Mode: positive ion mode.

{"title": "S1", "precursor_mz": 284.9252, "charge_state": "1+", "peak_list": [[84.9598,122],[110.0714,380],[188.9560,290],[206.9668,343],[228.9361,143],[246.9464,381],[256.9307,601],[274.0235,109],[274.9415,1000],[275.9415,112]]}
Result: Likely inorganic or metal-containing ion. Eluted at 0.2 min.

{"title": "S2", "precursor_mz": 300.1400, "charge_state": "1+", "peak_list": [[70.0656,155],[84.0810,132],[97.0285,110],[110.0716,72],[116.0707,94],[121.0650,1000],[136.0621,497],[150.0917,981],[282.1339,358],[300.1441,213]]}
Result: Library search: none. Formula: undetermined. By mass alone: 150.0917 C9H12NO+, 136.0621 C5H6N5+, 121.0650 C8H9O+, 116.0707 C5H10NO2+, 97.0285 C5H5O2+, 84.0810 C5H10N+, 70.0656 C4H8N+. Often a marker: 136.0621 (protonated adenine), 70.0656 (proline immonium); isomers are possible. Eluted at 0.4 min.

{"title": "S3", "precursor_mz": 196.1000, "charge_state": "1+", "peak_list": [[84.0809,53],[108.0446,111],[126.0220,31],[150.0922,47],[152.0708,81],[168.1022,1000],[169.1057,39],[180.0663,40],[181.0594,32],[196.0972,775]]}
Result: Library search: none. Formula: undetermined. Eluted at 0.4 min.

{"title": "S4", "precursor_mz": 239.1027, "charge_state": "1+", "peak_list": [[55.0547,89,"C4H7+"],[84.0810,269,"C5H10N+"],[101.0599,148,"C5H9O2+"],[136.0760,1000,"C8H10NO+"],[140.0345,843,"C6H6NO3+"],[165.0548,457,"C9H9O3+"],[179.0566,180],[182.0813,441,"C9H12NO3+"],[193.0973,270,"C10H13N2O2+"],[224.0909,333]]}
Result: [M+H]+ of C11H14N2O4; a weak lead is Gly-Tyr, NCC(=O)NC(Cc1ccc(O)cc1)C(=O)O or something close to it. Eluted at 0.4 min.
Structure candidates for C11H14N2O4 [M+H]+, most likely first: Gly-Tyr, NCC(=O)NC(Cc1ccc(O)cc1)C(=O)O: 0.63 | none of these: 0.37

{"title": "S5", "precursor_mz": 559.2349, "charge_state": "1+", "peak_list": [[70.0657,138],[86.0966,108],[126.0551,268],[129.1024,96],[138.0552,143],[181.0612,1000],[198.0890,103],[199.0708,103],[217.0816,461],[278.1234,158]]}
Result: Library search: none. Formula: undetermined. By mass alone: 138.0552 C7H8NO2+, 129.1024 C6H13N2O+, 126.0551 C6H8NO2+, 86.0966 C5H12N+, 70.0657 C4H8N+. Eluted at 0.5 min.

{"title": "S6", "precursor_mz": 265.0800, "charge_state": "1+", "peak_list": [[70.0655,417,"C4H8N+"],[84.0811,491,"C5H10N+"],[86.0967,375,"C5H12N+"],[121.0652,152,"C8H9O+"],[136.0762,157,"C8H10NO+"],[149.0326,962,"C5H6N2NaO2+"],[150.0779,246],[152.0711,134,"C8H10NO2+"],[176.0163,236],[265.0795,1000,"C10H14N2NaO5+ precursor"]]}
Result: [M+Na]+ of C10H14N2O5; best candidate, uncertain: Thymidine, Cc1cn(C2CC(O)C(CO)O2)c(=O)[nH]c1=O. Class: Pyrimidine nucleosides. Eluted at 0.5 min.
Structure candidates for C10H14N2O5 [M+Na]+, most likely first: Thymidine, Cc1cn(C2CC(O)C(CO)O2)c(=O)[nH]c1=O: 0.60 | Cc1cn(C2OCC(O)C2CO)c(=O)nc1O: 0.03 | none of these: 0.37

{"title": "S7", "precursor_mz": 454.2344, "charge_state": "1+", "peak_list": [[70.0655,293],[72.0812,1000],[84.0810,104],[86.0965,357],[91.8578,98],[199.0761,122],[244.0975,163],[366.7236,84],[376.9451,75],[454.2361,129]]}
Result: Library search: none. Formula candidates: C25H32N3O5+ (79% of fragment height). The first would be C25H31N3O5 as [M+H]+. Under C25H32N3O5+: peaks explained: 244.0975 C14H14NO3+, 199.0761 C13H11O2+, 86.0965 C5H12N+, 84.0810 C5H10N+, 72.0812 C4H10N+, 70.0655 C4H8N+. Eluted at 2.2 min.

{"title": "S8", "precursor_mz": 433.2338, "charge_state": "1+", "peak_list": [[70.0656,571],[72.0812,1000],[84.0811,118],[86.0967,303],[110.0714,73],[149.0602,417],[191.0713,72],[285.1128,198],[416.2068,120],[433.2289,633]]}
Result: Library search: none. Formula candidates: C23H33N2O6+ (81% of fragment height). Under C23H33N2O6+: assigned ions: 416.2068 C23H30NO6+, 285.1128 C17H17O4+, 191.0713 C11H11O3+, 149.0602 C9H9O2+, 86.0967 C5H12N+, 84.0811 C5H10N+, 72.0812 C4H10N+, 70.0656 C4H8N+. Losses from the precursor: NH3 to 416.2068. Eluted at 2.3 min.

{"title": "S9", "precursor_mz": 309.1700, "charge_state": "1+", "peak_list": [[69.0340,49,"C4H5O+"],[70.0656,77],[84.0811,50],[86.0967,78],[115.0395,20],[116.0709,25],[145.0288,296,"C9H5O2+"],[177.0550,1000,"C10H9O3+"],[178.0585,83],[309.1689,215,"C17H25O5+ precursor"]]}
Result: Likely formula C17H24O5 ([M+H]+, ion C17H25O5+). Eluted at 2.3 min.

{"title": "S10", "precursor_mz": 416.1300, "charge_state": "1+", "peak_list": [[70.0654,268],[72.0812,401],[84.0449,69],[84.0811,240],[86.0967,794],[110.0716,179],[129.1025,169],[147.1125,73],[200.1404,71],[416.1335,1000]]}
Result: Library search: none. Formula candidates: C16H22N3O10+ (94% of fragment height). The first would be C16H21N3O10 as [M+H]+. Under C16H22N3O10+: fragment formulas: 200.1404 C9H18N3O2+, 147.1125 C6H15N2O2+, 129.1025 C6H13N2O+, 110.0716 C5H8N3+, 86.0967 C5H12N+, 84.0811 C5H10N+, 84.0449 C4H6NO+, 72.0812 C4H10N+, 70.0654 C4H8N+. Eluted at 2.4 min.

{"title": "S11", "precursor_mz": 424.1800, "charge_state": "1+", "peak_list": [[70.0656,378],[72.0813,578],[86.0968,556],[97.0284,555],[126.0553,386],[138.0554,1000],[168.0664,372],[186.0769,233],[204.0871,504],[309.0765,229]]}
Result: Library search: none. Formula candidates: C21H30NO6S+ (85% of fragment height). By mass alone: 168.0664 C8H10NO3+, 138.0554 C7H8NO2+, 126.0553 C6H8NO2+, 86.0968 C5H12N+, 72.0813 C4H10N+, 70.0656 C4H8N+. Often a marker: 86.0968 (leucine or isoleucine immonium), 70.0656 (proline immonium); isomers are possible. Eluted at 2.5 min.

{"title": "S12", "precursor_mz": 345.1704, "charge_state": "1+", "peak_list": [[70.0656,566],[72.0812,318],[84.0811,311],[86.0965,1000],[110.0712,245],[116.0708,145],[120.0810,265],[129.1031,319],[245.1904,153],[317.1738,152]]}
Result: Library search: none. Formula: undetermined. By mass alone: 129.1031 C6H13N2O+, 120.0810 C8H10N+, 116.0708 C5H10NO2+, 110.0712 C5H8N3+, 86.0965 C5H12N+, 84.0811 C5H10N+, 72.0812 C4H10N+, 70.0656 C4H8N+. Often a marker: 120.0810 (phenylalanine immonium), 110.0712 (histidine immonium), 86.0965 (leucine or isoleucine immonium); isomers are possible. Eluted at 2.6 min.

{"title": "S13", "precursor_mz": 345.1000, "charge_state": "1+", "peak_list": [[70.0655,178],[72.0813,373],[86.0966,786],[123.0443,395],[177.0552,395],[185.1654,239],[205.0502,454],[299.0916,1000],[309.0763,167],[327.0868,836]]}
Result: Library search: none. Formula: undetermined. By mass alone: 123.0443 C7H7O2+, 86.0966 C5H12N+, 72.0813 C4H10N+, 70.0655 C4H8N+. Often a marker: 86.0966 (leucine or isoleucine immonium), 70.0655 (proline immonium); isomers are possible. Eluted at 2.8 min.

{"title": "S14", "precursor_mz": 277.1910, "charge_state": "1+", "peak_list": [[72.0812,732,"C4H10N+"],[84.0812,72,"C5H10N+"],[86.0967,126,"C5H12N+"],[107.0491,118,"C7H7O+"],[120.0812,93,"C8H10N+"],[132.0110,85],[136.0762,85,"C8H10NO+"],[205.1346,364,"C12H17N2O+"],[206.1181,1000,"C12H16NO2+"],[277.1915,417,"C16H25N2O2+ precursor"]]}
Result: Best ion formula, uncertain: C16H25N2O2+. Eluted at 2.8 min.

{"title": "S15", "precursor_mz": 605.3395, "charge_state": "1+", "peak_list": [[70.0656,489,"C4H8N+"],[72.0811,478,"C4H10N+"],[84.0811,364,"C5H10N+"],[86.0966,1000,"C5H12N+"],[116.0707,386,"C5H10NO2+"],[150.0915,165,"C9H12NO+"],[187.1444,336,"C9H19N2O2+"],[206.1183,398,"C12H16NO2+"],[236.1129,273,"C9H18NO6+"],[295.1652,299,"C15H23N2O4+"]]}
Result: Likely formula C27H48N4O11 ([M+H]+, ion C27H49N4O11+). A better scan would help confirm this. Eluted at 2.8 min.

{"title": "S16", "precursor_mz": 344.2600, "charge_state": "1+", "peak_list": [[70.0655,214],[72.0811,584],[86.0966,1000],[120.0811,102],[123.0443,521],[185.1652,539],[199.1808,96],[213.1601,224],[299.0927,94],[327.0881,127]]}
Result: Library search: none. Formula: undetermined. By mass alone: 123.0443 C7H7O2+, 120.0811 C8H10N+, 86.0966 C5H12N+, 72.0811 C4H10N+, 70.0655 C4H8N+. Often a marker: 86.0966 (leucine or isoleucine immonium), 70.0655 (proline immonium); isomers are possible. Eluted at 2.8 min.

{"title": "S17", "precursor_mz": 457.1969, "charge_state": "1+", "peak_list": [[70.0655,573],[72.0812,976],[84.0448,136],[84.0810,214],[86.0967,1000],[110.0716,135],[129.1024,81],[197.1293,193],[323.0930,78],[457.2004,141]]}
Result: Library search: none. Formula candidates: C24H29N2O7+ (95% of fragment height). The first would be C24H28N2O7 as [M+H]+. Under C24H29N2O7+: fragment formulas: 323.0930 C19H15O5+, 197.1293 C10H17N2O2+, 129.1024 C6H13N2O+, 86.0967 C5H12N+, 84.0810 C5H10N+, 84.0448 C4H6NO+, 72.0812 C4H10N+, 70.0655 C4H8N+. Eluted at 2.9 min.

{"title": "S18", "precursor_mz": 452.2387, "charge_state": "1+", "peak_list": [[70.0656,166,"C4H8N+"],[72.0811,121,"C4H10N+"],[84.0811,103,"C5H10N+"],[86.0966,508,"C5H12N+"],[100.0759,499,"C5H10NO+"],[120.0810,86,"C8H10N+"],[146.0815,1000,"C6H12NO3+"],[156.0664,64,"C7H10NO3+"],[259.1655,463,"C12H23N2O4+"],[287.1615,80,"C13H23N2O5+"]]}
Result: Likely formula C22H33N3O7 ([M+H]+, ion C22H34N3O7+). Class: Carboxylic acids and derivatives. Eluted at 3.0 min.

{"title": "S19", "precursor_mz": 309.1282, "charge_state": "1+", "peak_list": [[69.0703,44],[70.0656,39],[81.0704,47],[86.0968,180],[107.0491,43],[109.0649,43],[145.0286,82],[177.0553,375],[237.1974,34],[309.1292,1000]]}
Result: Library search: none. Formula candidates: C15H21N2O3S+ (89% of fragment height). By mass alone: 109.0649 C7H9O+, 86.0968 C5H12N+, 81.0704 C6H9+, 70.0656 C4H8N+, 69.0703 C5H9+. Often a marker: 86.0968 (leucine or isoleucine immonium); isomers are possible. Eluted at 3.0 min.

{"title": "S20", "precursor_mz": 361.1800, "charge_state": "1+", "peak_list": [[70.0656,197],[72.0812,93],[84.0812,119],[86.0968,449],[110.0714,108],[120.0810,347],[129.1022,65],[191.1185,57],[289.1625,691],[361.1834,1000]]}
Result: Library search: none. Formula: undetermined. By mass alone: 120.0810 C8H10N+, 110.0714 C5H8N3+, 86.0968 C5H12N+, 84.0812 C5H10N+, 72.0812 C4H10N+, 70.0656 C4H8N+. Often a marker: 120.0810 (phenylalanine immonium), 110.0714 (histidine immonium), 86.0968 (leucine or isoleucine immonium); isomers are possible. Eluted at 3.0 min.

{"title": "S21", "precursor_mz": 489.2700, "charge_state": "1+", "peak_list": [[70.0656,645,"C4H8N+"],[72.0811,362,"C4H10N+"],[84.0811,323,"C5H10N+"],[86.0968,1000,"C5H12N+"],[116.0711,352,"C5H10NO2+"],[120.0810,687,"C8H10N+"],[129.1026,278,"C6H13N2O+"],[199.1442,500,"C10H19N2O2+"],[227.1397,417,"C11H19N2O3+"],[263.1401,208,"C14H19N2O3+"]]}
Result: Best ion formula, uncertain: C25H37N4O6+. Another ion of the same compound would help confirm this. Eluted at 3.1 min.

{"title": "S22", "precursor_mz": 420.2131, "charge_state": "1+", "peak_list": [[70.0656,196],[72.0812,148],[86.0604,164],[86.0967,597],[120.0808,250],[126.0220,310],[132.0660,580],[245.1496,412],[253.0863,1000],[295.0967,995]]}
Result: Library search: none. Formula: undetermined. By mass alone: 132.0660 C5H10NO3+, 120.0808 C8H10N+, 86.0967 C5H12N+, 86.0604 C4H8NO+, 72.0812 C4H10N+, 70.0656 C4H8N+. Often a marker: 120.0808 (phenylalanine immonium), 86.0967 (leucine or isoleucine immonium), 70.0656 (proline immonium); isomers are possible. Eluted at 3.1 min.

{"title": "S23", "precursor_mz": 310.0202, "charge_state": "1+", "peak_list": [[70.0655,39],[81.0703,22],[109.0651,22],[120.0814,16],[177.0550,23],[228.0483,1000,"C13H10NOS+"],[229.0556,346,"C13H11NOS+•"],[230.0600,16],[269.0801,23],[310.0204,215,"C13H12NO4S2+ precursor"]]}
Result: Best ion formula, uncertain: C13H12NO4S2+. Eluted at 3.1 min.

{"title": "S24", "precursor_mz": 631.4056, "charge_state": "1+", "peak_list": [[70.0655,323,"C4H8N+"],[72.0812,646,"C4H10N+"],[84.0446,108,"C4H6NO+"],[86.0967,1000,"C5H12N+"],[101.0711,101,"C4H9N2O+"],[120.0811,208,"C8H10N+"],[136.0760,181,"C8H10NO+"],[159.0920,92,"C10H11N2+"],[185.1653,229,"C10H21N2O+"],[213.1607,185,"C11H21N2O2+"]]}
Result: Likely formula C29H54N6O9 ([M+H]+, ion C29H55N6O9+). Eluted at 3.1 min.

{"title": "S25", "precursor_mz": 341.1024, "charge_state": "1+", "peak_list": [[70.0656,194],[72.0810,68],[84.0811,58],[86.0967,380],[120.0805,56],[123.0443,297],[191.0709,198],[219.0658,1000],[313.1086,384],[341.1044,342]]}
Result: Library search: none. Formula: undetermined. Losses from the precursor: CO to 313.1086. By mass alone: 123.0443 C7H7O2+, 120.0805 C8H10N+, 86.0967 C5H12N+, 84.0811 C5H10N+, 72.0810 C4H10N+, 70.0656 C4H8N+. Often a marker: 86.0967 (leucine or isoleucine immonium), 70.0656 (proline immonium); isomers are possible. Eluted at 3.1 min.

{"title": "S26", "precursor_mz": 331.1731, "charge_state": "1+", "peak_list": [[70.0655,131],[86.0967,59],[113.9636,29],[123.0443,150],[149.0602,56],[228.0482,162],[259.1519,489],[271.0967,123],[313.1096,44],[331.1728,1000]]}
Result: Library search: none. Formula: undetermined. By mass alone: 123.0443 C7H7O2+, 86.0967 C5H12N+, 70.0655 C4H8N+. Often a marker: 70.0655 (proline immonium); isomers are possible. Eluted at 3.2 min.

{"title": "S27", "precursor_mz": 584.3088, "charge_state": "1+", "peak_list": [[70.0655,1000,"C4H8N+"],[72.0811,391,"C4H10N+"],[86.0967,945,"C5H12N+"],[116.0709,332,"C5H10NO2+"],[120.0807,552,"C8H10N+"],[136.0760,289,"C8H10NO+"],[181.0977,543,"C9H13N2O2+"],[232.1453,296,"C13H18N3O+"],[276.1711,323,"C15H22N3O2+"],[294.1824,315]]}
Result: Best ion formula, uncertain: C28H43N5NaO7+. Another ion of the same compound would help confirm this. Eluted at 3.2 min.

{"title": "S28", "precursor_mz": 607.3100, "charge_state": "1+", "peak_list": [[70.0655,696,"C4H8N+"],[72.0813,476,"C4H10N+"],[84.0812,131,"C5H10N+"],[86.0966,1000,"C5H12N+"],[116.0709,447,"C5H10NO2+"],[120.0809,700,"C8H10N+"],[136.0760,155,"C8H10NO+"],[187.1445,143,"C9H19N2O2+"],[204.0872,141,"C8H14NO5+"],[263.1400,299,"C14H19N2O3+"]]}
Result: Best ion formula, uncertain: C28H43N6O9+. This spectrum alone may not be enough to confirm it. Eluted at 3.2 min.

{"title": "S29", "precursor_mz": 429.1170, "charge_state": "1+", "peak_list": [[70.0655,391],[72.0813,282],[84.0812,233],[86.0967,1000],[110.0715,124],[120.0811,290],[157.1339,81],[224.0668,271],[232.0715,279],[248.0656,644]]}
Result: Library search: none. Formula: undetermined. By mass alone: 157.1339 C8H17N2O+, 120.0811 C8H10N+, 110.0715 C5H8N3+, 86.0967 C5H12N+, 84.0812 C5H10N+, 72.0813 C4H10N+, 70.0655 C4H8N+. Often a marker: 120.0811 (phenylalanine immonium), 86.0967 (leucine or isoleucine immonium), 84.0812 (lysine or pipecolate immonium); isomers are possible. Eluted at 3.2 min.

{"title": "S30", "precursor_mz": 309.2060, "charge_state": "1+", "peak_list": [[67.0545,229,"C5H7+"],[81.0702,553,"C6H9+"],[93.0702,145,"C7H9+"],[95.0494,389,"C6H7O+"],[107.0858,238,"C8H11+"],[109.0650,267,"C7H9O+"],[163.1120,136,"C11H15O+"],[228.0484,1000],[291.1961,302,"C18H27O3+"],[309.2071,246,"C18H29O4+ precursor"]]}
Result: The ion is C18H29O4+. Eluted at 3.4 min.

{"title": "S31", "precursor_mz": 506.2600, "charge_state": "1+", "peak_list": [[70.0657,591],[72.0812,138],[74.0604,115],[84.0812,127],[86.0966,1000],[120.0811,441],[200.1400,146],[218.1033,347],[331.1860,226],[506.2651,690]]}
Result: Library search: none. Formula: undetermined. By mass alone: 120.0811 C8H10N+, 86.0966 C5H12N+, 84.0812 C5H10N+, 74.0604 C3H8NO+, 72.0812 C4H10N+, 70.0657 C4H8N+. Often a marker: 120.0811 (phenylalanine immonium), 86.0966 (leucine or isoleucine immonium), 70.0657 (proline immonium); isomers are possible. Eluted at 3.4 min.

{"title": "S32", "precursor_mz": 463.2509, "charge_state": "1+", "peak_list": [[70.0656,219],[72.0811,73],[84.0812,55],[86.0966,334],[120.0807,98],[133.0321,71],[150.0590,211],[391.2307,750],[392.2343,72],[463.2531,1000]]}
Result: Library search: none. Formula: undetermined. By mass alone: 120.0807 C8H10N+, 86.0966 C5H12N+, 84.0812 C5H10N+, 72.0811 C4H10N+, 70.0656 C4H8N+. Often a marker: 86.0966 (leucine or isoleucine immonium), 70.0656 (proline immonium); isomers are possible. Eluted at 3.5 min.

{"title": "S33", "precursor_mz": 557.3061, "charge_state": "1+", "peak_list": [[70.0655,469,"C4H8N+"],[72.0812,496,"C4H10N+"],[84.0811,154,"C5H10N+"],[86.0967,1000,"C5H12N+"],[110.0716,120,"C5H8N3+"],[116.0709,373,"C5H10NO2+"],[120.0811,592,"C8H10N+"],[136.0762,118,"C8H10NO+"],[249.1601,239,"C14H21N2O2+"],[381.2624,69,"C18H33N6O3+"]]}
Result: Best ion formula, uncertain: C28H41N6O6+. A better scan would help confirm this. Eluted at 3.5 min.

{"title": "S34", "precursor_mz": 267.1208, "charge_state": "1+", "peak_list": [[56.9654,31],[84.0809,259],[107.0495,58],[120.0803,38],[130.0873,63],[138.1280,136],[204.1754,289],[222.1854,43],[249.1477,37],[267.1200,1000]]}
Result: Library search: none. Formula: undetermined. By mass alone: 120.0803 C8H10N+, 84.0809 C5H10N+. Often a marker: 84.0809 (lysine or pipecolate immonium); isomers are possible. Eluted at 3.5 min.

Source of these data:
Species: Mus musculus
Acquired on: Q Exactive
Extract: methanol-water (1:1)
Method: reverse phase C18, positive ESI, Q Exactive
Dataset: ABX 3D Mouse Plates 1-16
